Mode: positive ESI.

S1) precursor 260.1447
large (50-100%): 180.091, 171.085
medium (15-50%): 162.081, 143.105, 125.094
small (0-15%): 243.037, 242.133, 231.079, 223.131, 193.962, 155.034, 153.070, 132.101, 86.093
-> Candidate ion formulas, none certain: C11H22N3O2S+ (62% of fragment height). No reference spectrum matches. RT = 1.5 min

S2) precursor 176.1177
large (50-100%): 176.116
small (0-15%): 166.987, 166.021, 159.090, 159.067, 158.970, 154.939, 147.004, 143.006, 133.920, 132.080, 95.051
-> Best ion formula, uncertain: C10H14N3+. RT = 0.8 min

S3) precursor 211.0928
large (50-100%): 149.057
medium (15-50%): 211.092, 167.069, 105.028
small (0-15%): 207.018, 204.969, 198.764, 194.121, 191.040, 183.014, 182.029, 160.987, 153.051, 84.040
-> Best ion formula, uncertain: C9H16NaO4+. This scan alone may not settle the call. RT = 0.8 min.
Assigned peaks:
- 153.051 C6H10NaO3+ (C3H6O lost)
- 211.092 C9H16NaO4+ precursor

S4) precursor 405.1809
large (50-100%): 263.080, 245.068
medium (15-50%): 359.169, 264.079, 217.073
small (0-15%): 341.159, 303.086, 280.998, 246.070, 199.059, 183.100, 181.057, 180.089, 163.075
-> Best ion formula, uncertain: C24H25N2O4+. This scan alone may not settle the call. RT = 1.5 min.
Assigned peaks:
- 163.075 C10H11O2+
- 183.100 C10H15O3+
- 217.073 C15H9N2+
- 245.068 C16H9N2O+
- 263.080 C16H11N2O2+

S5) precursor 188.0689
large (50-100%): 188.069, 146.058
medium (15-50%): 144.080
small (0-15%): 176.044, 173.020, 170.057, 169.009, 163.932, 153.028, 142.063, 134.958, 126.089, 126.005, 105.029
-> Best ion formula, uncertain: C11H10NO2+. RT = 1.3 min.
Assigned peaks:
- 144.080 C10H10N+ (CO2 lost)
- 146.058 C9H8NO+ (C2H2O lost)
- 188.069 C11H10NO2+ precursor

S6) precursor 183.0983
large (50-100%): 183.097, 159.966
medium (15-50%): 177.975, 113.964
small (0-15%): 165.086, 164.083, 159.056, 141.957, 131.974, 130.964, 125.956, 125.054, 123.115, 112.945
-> Reads as inorganic or metal-containing ion. This scan alone may not settle the call. RT = 1.4 min

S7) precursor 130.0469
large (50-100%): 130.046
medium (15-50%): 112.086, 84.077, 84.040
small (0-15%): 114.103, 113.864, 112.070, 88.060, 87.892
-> Ion formula C3H9NNaO3+; adduct and structure open. This scan alone may not settle the call. RT = 0.3 min.
Assigned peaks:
- 84.040 C2H7NNaO+ (CH2O2 lost)
- 130.046 C3H9NNaO3+ precursor

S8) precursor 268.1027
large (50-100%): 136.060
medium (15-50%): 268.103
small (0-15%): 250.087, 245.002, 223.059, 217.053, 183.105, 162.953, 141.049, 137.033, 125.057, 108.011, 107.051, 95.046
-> Tentatively Adenosine, Nc1ncnc2c1ncn2C1OC(CO)C(O)C1O or a related isomer (C10H13N5O4, [M+H]+). This scan alone may not settle the call. RT = 0.4 min.
Structure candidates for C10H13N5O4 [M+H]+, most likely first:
- 47% Adenosine, Nc1ncnc2c1ncn2C1OC(CO)C(O)C1O
- 3% 5-[(6-aminopurin-9-yl)methyl]oxolane-2,3,4-triol, Nc1ncnc2c1ncn2CC1OC(O)C(O)C1O
- 50% other
Assigned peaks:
- 137.033 C6H5N2O2+
- 268.103 C10H14N5O4+ precursor

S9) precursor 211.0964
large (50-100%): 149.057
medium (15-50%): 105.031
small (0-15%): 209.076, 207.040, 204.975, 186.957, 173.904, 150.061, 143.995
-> Ion formula C11H15O4+; adduct and structure open. This scan alone may not settle the call. Some main peaks are unassigned, so the spectrum may be mixed. RT = 0.2 min

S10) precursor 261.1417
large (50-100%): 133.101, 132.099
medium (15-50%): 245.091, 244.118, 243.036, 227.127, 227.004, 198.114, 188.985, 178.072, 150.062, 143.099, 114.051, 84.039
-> Best ion formula, uncertain: C11H21N2O5+. This scan alone may not settle the call. RT = 1.7 min

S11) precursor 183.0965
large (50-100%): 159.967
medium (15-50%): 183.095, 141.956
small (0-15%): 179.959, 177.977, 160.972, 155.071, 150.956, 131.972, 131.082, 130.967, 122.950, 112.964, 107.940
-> Reads as inorganic or metal-containing ion. This scan alone may not settle the call. RT = 1.4 min

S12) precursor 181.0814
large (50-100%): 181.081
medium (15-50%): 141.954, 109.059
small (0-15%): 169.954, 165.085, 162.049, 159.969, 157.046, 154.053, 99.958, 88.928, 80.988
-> Reads as inorganic or metal-containing ion. This scan alone may not settle the call. RT = 1.7 min

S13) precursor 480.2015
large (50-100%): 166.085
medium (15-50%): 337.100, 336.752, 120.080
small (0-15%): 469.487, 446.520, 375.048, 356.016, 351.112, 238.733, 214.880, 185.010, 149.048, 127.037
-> Formula: undetermined. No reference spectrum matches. RT = 0.6 min

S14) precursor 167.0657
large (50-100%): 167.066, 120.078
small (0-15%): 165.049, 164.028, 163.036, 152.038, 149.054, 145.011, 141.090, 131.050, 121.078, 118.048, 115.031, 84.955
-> Best ion formula, uncertain: C4H11N2O5+. Another ion of the same compound would help confirm this. Some main peaks are unassigned, so the spectrum may be mixed. RT = 0.7 min

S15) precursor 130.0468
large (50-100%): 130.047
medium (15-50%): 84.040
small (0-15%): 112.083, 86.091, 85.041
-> Ion formula C3H9NNaO3+; adduct and structure open. This scan alone may not settle the call. RT = 0.4 min

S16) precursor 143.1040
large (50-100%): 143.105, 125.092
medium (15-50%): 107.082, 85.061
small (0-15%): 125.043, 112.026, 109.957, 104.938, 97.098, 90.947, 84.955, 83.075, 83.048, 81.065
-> Best ion formula, uncertain: C6H16NaO2+. Another ion of the same compound would help confirm this. RT = 1.5 min.
Assigned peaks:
- 125.092 C6H14NaO+ (H2O lost)
- 143.105 C6H16NaO2+ precursor

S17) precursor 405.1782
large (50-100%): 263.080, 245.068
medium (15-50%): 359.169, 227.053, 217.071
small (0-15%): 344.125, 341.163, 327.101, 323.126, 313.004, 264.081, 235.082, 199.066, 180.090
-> Best ion formula, uncertain: C24H25N2O4+. This scan alone may not settle the call. RT = 1.5 min.
Assigned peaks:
- 245.068 C16H9N2O+
- 263.080 C16H11N2O2+
- 323.126 C20H19O4+ (C4H6N2 lost)
- 327.101 C22H15O3+ (C2H10N2O lost)
- 341.163 C23H21N2O+ (CH2O2 + H2O lost)
- 344.125 C22H18NO3+ (C2H7NO lost)

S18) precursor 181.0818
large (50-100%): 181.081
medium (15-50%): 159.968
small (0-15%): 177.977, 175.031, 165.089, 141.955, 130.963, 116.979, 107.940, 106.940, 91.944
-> Reads as inorganic or metal-containing ion. This scan alone may not settle the call. RT = 1.7 min

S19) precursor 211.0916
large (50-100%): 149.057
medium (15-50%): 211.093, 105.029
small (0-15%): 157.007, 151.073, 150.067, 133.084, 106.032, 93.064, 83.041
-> Best ion formula, uncertain: C9H16NaO4+. This scan alone may not settle the call. RT = 0.9 min

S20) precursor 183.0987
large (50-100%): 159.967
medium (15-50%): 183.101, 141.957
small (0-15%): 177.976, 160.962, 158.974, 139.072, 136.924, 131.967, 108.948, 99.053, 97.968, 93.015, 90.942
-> Reads as inorganic or metal-containing ion. RT = 1.4 min

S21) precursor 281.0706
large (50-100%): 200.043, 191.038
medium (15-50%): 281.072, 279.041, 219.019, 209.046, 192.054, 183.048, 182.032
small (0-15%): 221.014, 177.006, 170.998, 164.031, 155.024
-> Probably not a sample metabolite as such: calcium adduct ion, CaC12H17O5+. RT = 0.2 min

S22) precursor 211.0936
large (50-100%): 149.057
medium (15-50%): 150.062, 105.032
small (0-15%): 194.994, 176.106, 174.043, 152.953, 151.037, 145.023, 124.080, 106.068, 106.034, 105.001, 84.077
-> Best ion formula, uncertain: C9H16NaO4+. This scan alone may not settle the call. RT = 0.8 min.
Assigned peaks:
- 149.057 C7H10NaO2+ (C2H6O2 lost)
- 151.037 C6H8NaO3+ (C3H8O lost)

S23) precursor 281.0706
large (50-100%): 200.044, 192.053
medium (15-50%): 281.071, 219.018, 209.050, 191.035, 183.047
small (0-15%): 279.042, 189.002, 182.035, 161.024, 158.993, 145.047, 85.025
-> Probably not a sample metabolite as such: calcium adduct ion, CaC12H17O5+. RT = 0.3 min

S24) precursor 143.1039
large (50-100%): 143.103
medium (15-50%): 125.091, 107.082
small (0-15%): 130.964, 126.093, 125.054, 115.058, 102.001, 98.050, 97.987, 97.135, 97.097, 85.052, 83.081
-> Best ion formula, uncertain: C6H16NaO2+. Another ion of the same compound would help confirm this. RT = 1.4 min

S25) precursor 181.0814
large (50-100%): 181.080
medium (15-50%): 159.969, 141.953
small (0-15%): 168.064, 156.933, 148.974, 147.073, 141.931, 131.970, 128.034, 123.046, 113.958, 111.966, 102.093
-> Reads as inorganic or metal-containing ion. This scan alone may not settle the call. RT = 1.7 min

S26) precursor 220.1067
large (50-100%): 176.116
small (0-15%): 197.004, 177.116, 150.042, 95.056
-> Mass differences fit CO2 to 176.116. Candidate ion formulas, none certain: C11H14N3O2+ (39% of fragment height). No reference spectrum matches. RT = 0.6 min

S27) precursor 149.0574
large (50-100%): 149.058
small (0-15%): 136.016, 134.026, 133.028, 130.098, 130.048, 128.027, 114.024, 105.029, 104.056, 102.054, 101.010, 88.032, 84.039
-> Formula: undetermined. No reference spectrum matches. RT = 0.3 min

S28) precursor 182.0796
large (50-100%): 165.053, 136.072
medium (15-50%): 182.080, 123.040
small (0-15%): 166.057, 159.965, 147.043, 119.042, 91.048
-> Ion formula C9H12NO3+; adduct and structure open. This scan alone may not settle the call. RT = 0.4 min

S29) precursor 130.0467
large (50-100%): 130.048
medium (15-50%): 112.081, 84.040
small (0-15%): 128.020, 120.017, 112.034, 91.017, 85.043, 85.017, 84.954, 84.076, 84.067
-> Ion formula C3H9NNaO3+; adduct and structure open. This scan alone may not settle the call. RT = 0.3 min.
Assigned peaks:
- 84.040 C2H7NNaO+ (CH2O2 lost)
- 130.048 C3H9NNaO3+ precursor

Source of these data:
Organism: Homo sapiens
Mass spectrometer: maXis
Study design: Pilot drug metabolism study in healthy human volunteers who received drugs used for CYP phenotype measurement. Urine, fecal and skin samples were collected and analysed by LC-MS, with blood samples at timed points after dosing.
Run details: clinical group: healthy; material: skin
Dataset: DrugMetabolism
